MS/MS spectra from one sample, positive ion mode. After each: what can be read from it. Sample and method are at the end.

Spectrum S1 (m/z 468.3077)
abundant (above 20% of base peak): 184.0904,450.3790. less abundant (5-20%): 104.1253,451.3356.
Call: Tentative composition C22H47NO7P+. This scan alone may not settle the call. Much of the strong signal is not assigned to this ion. tR 384 s.

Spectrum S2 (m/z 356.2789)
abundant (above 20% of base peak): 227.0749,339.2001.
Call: Tentative composition C20H38NO4+. This scan alone may not settle the call. Much of the strong signal is not assigned to this ion. tR 388 s.

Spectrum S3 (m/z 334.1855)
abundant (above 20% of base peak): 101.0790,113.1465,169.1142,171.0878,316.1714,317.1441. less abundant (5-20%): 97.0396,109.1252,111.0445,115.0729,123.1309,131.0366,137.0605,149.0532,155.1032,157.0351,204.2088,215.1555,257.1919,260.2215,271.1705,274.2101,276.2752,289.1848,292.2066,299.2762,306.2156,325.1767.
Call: The ion is C15H28NO7+. This scan alone may not settle the call. tR 378 s.

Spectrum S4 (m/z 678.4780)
abundant (above 20% of base peak): 133.0858 [C6H13O3+],165.0908 [C10H13O2+],177.1120 [C8H17O4+],247.2054 [C17H27O+],291.2315 [C19H31O2+]. less abundant (5-20%): 121.0646 [C8H9O+],131.0702 [C6H11O3+],147.0803 [C10H11O+],149.0959 [C10H13O+],191.1063 [C12H15O2+],209.1170 [C12H17O3+],273.2210 [C19H29O+]. low abundance (below 5%): 99.0437,117.0908,123.0803,135.0802,163.1115 [C11H15O+],167.1068,175.0968 [C8H15O4+],193.1219 [C12H17O2+],211.1327,221.1389,289.2520 [C20H33O+],317.2476,335.2576 [C21H35O3+].
Call: Tentatively CCCCCCCCCc1ccc(OCCOCCOCCOCCOCCOCCOCCOCCOCCOCCO)cc1 or a related isomer (C35H64O11, [M+NH4]+). Likely class: Phenol ethers. tR 388 s.
Possible structures for C35H64O11 [M+NH4]+ (probability): CCCCCCCCCc1ccc(OCCOCCOCCOCCOCCOCCOCCOCCOCCOCCO)cc1, p=0.34; CC(C)CC(C)CC(C)c1ccc(OCCOCCOCCOCCOCCOCCOCCOCCOCCOCCO)cc1, p=0.06; CCC(C)CCC(CC)c1ccc(OCCOCCOCCOCCOCCOCCOCCOCCOCCOCCO)cc1, p=0.06; CCCCCCC(C)(C)c1ccc(OCCOCCOCCOCCOCCOCCOCCOCCOCCOCCO)cc1, p=0.04; CC(C)CCCCCCc1ccc(OCCOCCOCCOCCOCCOCCOCCOCCOCCOCCO)cc1, p=0.03; none of these, p=0.47

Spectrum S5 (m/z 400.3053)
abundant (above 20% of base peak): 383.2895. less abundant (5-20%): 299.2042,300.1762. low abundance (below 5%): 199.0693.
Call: Tentative composition C22H42NO5+. Much of the strong signal is not assigned to this ion. tR 377 s.

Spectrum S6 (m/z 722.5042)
abundant (above 20% of base peak): 133.0858 [C6H13O3+],177.1120 [C8H17O4+],247.2055 [C17H27O+],291.2315 [C19H31O2+]. less abundant (5-20%): 121.0647 [C8H9O+],131.0703 [C6H11O3+],147.0803 [C10H11O+],149.0959 [C10H13O+],163.1115 [C11H15O+],165.0908 [C10H13O2+],191.1068 [C12H15O2+],209.1174 [C12H17O3+],273.2212 [C19H29O+]. low abundance (below 5%): 97.0645,99.0436,117.0909,123.0803,135.0805,167.1067,175.0965 [C8H15O4+],193.1221 [C12H17O2+],211.1328,221.1383,245.1899,289.2525,317.2479,335.2578,722.5056 [C37H72NO12+ precursor].
Call: Tentatively CCCCCCCCCc1ccc(OCCOCCOCCOCCOCCOCCOCCOCCOCCOCCOCCO)cc1 or a related isomer (C37H68O12, [M+NH4]+). Likely class: Phenol ethers. tR 385 s.
Possible structures for C37H68O12 [M+NH4]+ (probability): CCCCCCCCCc1ccc(OCCOCCOCCOCCOCCOCCOCCOCCOCCOCCOCCO)cc1, p=0.39; CCCCCCC(C)(C)c1ccc(OCCOCCOCCOCCOCCOCCOCCOCCOCCOCCOCCO)cc1, p=0.05; CCC(C)CCC(CC)c1ccc(OCCOCCOCCOCCOCCOCCOCCOCCOCCOCCOCCO)cc1, p=0.05; CCCCCC(C)(CC)c1ccc(OCCOCCOCCOCCOCCOCCOCCOCCOCCOCCOCCO)cc1, p=0.04; none of these, p=0.47

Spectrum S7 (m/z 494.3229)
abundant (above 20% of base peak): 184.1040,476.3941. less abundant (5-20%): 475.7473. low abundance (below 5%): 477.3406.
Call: Tentative composition C24H49NO7P+. This scan alone may not settle the call. Much of the strong signal is not assigned to this ion. tR 383 s.

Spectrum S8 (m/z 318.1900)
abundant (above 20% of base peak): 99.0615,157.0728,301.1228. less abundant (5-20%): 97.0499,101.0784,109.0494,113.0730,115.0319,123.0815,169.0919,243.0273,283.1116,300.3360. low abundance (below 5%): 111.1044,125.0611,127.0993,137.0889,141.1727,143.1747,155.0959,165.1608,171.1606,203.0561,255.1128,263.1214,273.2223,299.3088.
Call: The ion is C15H28NO6+. This scan alone may not settle the call. Much of the strong signal is not assigned to this ion. tR 379 s.

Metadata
Mass spectrometer: LTQ Velos ETD
This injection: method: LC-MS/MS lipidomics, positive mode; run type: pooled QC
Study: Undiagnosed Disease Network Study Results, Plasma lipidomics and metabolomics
